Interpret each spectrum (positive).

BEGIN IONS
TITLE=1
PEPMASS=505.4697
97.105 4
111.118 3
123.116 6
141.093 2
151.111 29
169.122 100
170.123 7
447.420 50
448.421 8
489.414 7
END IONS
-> Candidate ion formulas, none certain: C32H61N2O2+ (64% of fragment height). Retention time: 1177 s.

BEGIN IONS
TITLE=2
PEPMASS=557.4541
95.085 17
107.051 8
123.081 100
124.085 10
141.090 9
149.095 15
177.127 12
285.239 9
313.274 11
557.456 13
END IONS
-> Candidate ion formulas, none certain: C31H61N2O6+ (88% of fragment height). Retention time: 1123 s.

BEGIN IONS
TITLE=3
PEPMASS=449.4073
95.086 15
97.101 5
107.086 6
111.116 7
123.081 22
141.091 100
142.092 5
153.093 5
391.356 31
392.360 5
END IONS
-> Tentative composition C28H53N2O2+. This ion alone may not settle the call. (p = 0.88). Retention time: 1042 s.
Peak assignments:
  95.086: C7H11+
  97.101: C7H13+
  107.086: C8H11+
  111.116: C8H15+
  123.081: C8H11O+
  141.091: C8H13O2+
  391.356: C26H47O2+

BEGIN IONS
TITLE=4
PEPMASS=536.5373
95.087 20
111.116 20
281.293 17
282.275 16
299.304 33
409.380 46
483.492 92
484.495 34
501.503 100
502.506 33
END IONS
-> Losses from the precursor: H2O + NH3 to 501.503. Small ions: 111.116 C8H15+, 95.087 C7H11+. Retention time: 1124 s.

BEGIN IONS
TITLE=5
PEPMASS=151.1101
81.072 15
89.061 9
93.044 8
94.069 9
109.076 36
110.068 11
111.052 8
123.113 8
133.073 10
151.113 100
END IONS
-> Tentative composition C10H15O+. This ion alone may not settle the call. Retention time: 1171 s.

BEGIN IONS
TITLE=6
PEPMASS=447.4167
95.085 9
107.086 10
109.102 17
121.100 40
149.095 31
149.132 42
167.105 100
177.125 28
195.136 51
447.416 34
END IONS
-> Small ions: 109.102 C8H13+. Candidate ion formulas, none certain: C30H55O2+ (82% of fragment height). Retention time: 1202 s.

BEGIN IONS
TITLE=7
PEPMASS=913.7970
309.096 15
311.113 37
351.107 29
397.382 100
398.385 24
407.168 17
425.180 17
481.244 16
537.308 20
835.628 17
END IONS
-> Tentative composition C57H105N2O6+. This ion alone may not settle the call. Retention time: 1153 s.

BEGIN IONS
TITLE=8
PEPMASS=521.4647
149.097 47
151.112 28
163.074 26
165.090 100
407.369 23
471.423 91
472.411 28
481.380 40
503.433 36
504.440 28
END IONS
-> Losses from the precursor: NH3 to 504.440. Candidate ion formulas, none certain: C32H61N2O3+ (74% of fragment height). Assuming C32H61N2O3+: fragments: 504.440 C32H58NO3+, 472.411 C31H54NO2+, 407.369 C30H47+, 165.090 C10H13O2+, 163.074 C10H11O2+, 151.112 C10H15O+, 149.097 C10H13O+. Retention time: 1039 s.

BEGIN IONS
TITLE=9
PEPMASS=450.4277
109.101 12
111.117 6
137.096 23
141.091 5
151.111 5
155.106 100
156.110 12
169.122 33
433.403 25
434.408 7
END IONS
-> Losses from the precursor: NH3 to 433.403. Candidate ion formulas, none certain: C29H56NO2+ (82% of fragment height). Assuming C29H56NO2+: main product ions: 433.403 C29H53O2+, 169.122 C10H17O2+, 155.106 C9H15O2+, 151.111 C10H15O+, 141.091 C8H13O2+, 137.096 C9H13O+, 111.117 C8H15+, 109.101 C8H13+. Retention time: 1136 s.

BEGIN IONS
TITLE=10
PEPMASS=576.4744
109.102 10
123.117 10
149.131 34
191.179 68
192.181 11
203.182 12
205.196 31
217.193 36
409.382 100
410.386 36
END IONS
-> Likely formula C39H58O2 ([M+NH4]+, ion C39H62NO2+). Likely class: Prenol lipids. (p = 0.81). Retention time: 1175 s.
Peak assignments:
  109.102: C8H13+
  123.117: C9H15+
  149.131: C11H17+
  191.179: C14H23+
  205.196: C15H25+
  217.193: C16H25+
  409.382: C30H49+

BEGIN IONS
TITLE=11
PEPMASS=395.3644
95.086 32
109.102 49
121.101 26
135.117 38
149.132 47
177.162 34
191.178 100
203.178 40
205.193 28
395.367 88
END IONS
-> Candidate ion formulas, none certain: C29H47+ (96% of fragment height); C24H47N2O2+ (96% of fragment height). Assuming C29H47+: fragments: 205.193 C15H25+, 203.178 C15H23+, 191.178 C14H23+, 177.162 C13H21+, 149.132 C11H17+, 135.117 C10H15+, 121.101 C9H13+, 109.102 C8H13+, 95.086 C7H11+. Retention time: 1081 s.

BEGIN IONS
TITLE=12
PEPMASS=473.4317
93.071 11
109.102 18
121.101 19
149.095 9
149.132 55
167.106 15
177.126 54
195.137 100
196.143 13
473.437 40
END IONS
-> Small ions: 109.102 C8H13+, 93.071 C7H9+. Candidate ion formulas, none certain: C32H57O2+ (86% of fragment height); C27H57N2O4+ (86% of fragment height). Retention time: 1195 s.

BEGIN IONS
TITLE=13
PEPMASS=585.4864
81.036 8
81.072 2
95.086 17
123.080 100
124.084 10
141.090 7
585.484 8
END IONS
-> Tentative composition C38H65O4+. This ion alone may not settle the call. (p = 0.54). Retention time: 1186 s.
Peak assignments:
  95.086: C7H11+
  123.080: C8H11O+
  141.090: C8H13O2+
  585.484: C38H65O4+ (precursor)

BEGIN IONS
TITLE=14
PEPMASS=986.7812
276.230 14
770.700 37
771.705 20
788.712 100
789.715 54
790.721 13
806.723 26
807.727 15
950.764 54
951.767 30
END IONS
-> Losses from the precursor: 2 H2O to 950.764, C6H12O6 to 806.723. Retention time: 1055 s.

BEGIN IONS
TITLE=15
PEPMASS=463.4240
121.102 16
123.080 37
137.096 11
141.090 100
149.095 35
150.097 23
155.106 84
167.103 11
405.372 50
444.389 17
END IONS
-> Small ions: 121.102 C9H13+. Candidate ion formulas, none certain: C29H55N2O2+ (75% of fragment height). Retention time: 1078 s.

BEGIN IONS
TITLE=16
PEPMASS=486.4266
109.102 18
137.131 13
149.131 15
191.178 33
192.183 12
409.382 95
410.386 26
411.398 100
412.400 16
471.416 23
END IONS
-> Likely formula C32H52O2 ([M+NH4]+, ion C32H56NO2+). Likely class: Prenol lipids. This scan alone may not settle the call. (p = 0.81). Retention time: 1129 s.
Peak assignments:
  109.102: C8H13+
  137.131: C10H17+
  149.131: C11H17+
  191.178: C14H23+
  409.382: C30H49+
  411.398: C30H51+

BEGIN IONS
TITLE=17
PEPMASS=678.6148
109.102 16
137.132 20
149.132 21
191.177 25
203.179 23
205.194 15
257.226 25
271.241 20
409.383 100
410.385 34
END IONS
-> Tentative composition C46H80NO2+. (p = 0.56). Retention time: 1067 s.
Peak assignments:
  109.102: C8H13+
  137.132: C10H17+
  149.132: C11H17+
  191.177: C14H23+
  203.179: C15H23+
  205.194: C15H25+
  257.226: C19H29+
  271.241: C20H31+
  409.383: C30H49+

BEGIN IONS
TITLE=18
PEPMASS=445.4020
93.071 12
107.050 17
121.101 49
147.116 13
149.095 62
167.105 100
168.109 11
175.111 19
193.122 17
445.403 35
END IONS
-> Candidate ion formulas, none certain: C30H53O2+ (87% of fragment height); C25H53N2O4+ (87% of fragment height). Assuming C30H53O2+: fragments: 193.122 C12H17O2+, 175.111 C12H15O+, 167.105 C10H15O2+, 149.095 C10H13O+, 147.116 C11H15+, 121.101 C9H13+, 107.050 C7H7O+, 93.071 C7H9+. Retention time: 1150 s.

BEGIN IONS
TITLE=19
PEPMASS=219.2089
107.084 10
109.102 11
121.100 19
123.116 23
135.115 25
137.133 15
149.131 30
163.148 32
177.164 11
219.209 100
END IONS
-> The ion is C16H27+. This scan alone may not settle the call. (p = 0.92). Retention time: 1092 s.
Peak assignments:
  107.084: C8H11+
  109.102: C8H13+
  121.100: C9H13+
  123.116: C9H15+
  135.115: C10H15+
  137.133: C10H17+
  149.131: C11H17+
  163.148: C12H19+
  177.164: C13H21+
  219.209: C16H27+ (precursor)

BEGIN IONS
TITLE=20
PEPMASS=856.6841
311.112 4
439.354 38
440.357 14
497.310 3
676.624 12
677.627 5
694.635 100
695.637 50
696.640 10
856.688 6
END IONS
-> Likely formula C49H93NO10 ([M+H]+, ion C49H94NO10+). (p = 0.77). Retention time: 1053 s.
Possible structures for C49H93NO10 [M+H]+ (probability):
  gracilarioside, CCCCCCCCCCCCCCCCCCCCCCCC(O)C(=O)NC(COC1OC(CO)C(O)C(O)C1O)C(O)C(O)CC=CCCCCC1CC1CCCC (0.06)
  not listed (0.94)
Peak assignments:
  439.354: C30H47O2+
  676.624: C43H82NO4+
  694.635: C43H84NO5+
  856.688: C49H94NO10+ (precursor)

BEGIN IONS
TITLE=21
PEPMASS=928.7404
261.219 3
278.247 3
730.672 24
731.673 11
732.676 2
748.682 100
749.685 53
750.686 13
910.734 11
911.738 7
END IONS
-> Losses from the precursor: H2O to 910.734, C6H12O6 to 748.682. Retention time: 1062 s.

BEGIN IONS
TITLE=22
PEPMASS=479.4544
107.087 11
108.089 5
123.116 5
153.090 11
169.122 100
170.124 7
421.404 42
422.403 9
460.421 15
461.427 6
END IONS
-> Small ions: 107.087 C8H11+. Candidate ion formulas, none certain: C30H59N2O2+ (73% of fragment height). Retention time: 1167 s.

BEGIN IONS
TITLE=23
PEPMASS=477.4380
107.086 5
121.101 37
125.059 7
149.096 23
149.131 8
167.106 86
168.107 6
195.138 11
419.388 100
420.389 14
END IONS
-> Candidate ion formulas, none certain: C30H57N2O2+ (85% of fragment height). Retention time: 1132 s.

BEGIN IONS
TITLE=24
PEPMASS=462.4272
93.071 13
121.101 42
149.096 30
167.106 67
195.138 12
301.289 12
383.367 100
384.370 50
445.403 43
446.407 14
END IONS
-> Losses from the precursor: NH3 to 445.403. Candidate ion formulas, none certain: C30H56NO2+ (94% of fragment height). Assuming C30H56NO2+: fragment formulas: 445.403 C30H53O2+, 383.367 C28H47+, 301.289 C22H37+, 195.138 C12H19O2+, 167.106 C10H15O2+, 149.096 C10H13O+, 121.101 C9H13+, 93.071 C7H9+. Retention time: 1128 s.

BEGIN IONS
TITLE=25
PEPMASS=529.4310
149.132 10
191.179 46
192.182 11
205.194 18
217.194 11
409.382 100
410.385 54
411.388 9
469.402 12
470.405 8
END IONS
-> Tentative composition C34H57O4+. This scan alone may not settle the call. (p = 0.74). Retention time: 1093 s.
Peak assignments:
  149.132: C11H17+
  191.179: C14H23+
  205.194: C15H25+
  217.194: C16H25+
  409.382: C30H49+
  469.402: C32H53O2+

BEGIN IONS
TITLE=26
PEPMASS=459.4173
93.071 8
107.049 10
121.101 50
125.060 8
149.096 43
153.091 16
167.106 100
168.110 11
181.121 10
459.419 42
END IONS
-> Candidate ion formulas, none certain: C31H55O2+ (86% of fragment height). Assuming C31H55O2+: fragment formulas: 181.121 C11H17O2+, 167.106 C10H15O2+, 153.091 C9H13O2+, 149.096 C10H13O+, 125.060 C7H9O2+, 121.101 C9H13+, 107.049 C7H7O+, 93.071 C7H9+. Retention time: 1175 s.

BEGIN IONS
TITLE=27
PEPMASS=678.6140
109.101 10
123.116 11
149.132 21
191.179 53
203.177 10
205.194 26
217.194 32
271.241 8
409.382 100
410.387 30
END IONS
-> Tentative composition C46H80NO2+. (p = 0.56). Retention time: 1176 s.
Peak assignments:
  109.101: C8H13+
  123.116: C9H15+
  149.132: C11H17+
  191.179: C14H23+
  203.177: C15H23+
  205.194: C15H25+
  217.194: C16H25+
  271.241: C20H31+
  409.382: C30H49+

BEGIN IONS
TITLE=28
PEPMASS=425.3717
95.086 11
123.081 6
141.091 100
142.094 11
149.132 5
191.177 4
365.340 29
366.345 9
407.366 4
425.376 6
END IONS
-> Small ions: 95.086 C7H11+. Candidate ion formulas, none certain: C25H49N2O3+ (87% of fragment height). Retention time: 1038 s.

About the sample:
Sample origin: Euphorbia milii
Instrument: Maxis II q-TOF
Preparation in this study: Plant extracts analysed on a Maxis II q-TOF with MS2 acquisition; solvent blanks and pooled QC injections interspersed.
Material: stem
Title: Various plant parts
Tags: Euphorbia, LC-MS
Accession: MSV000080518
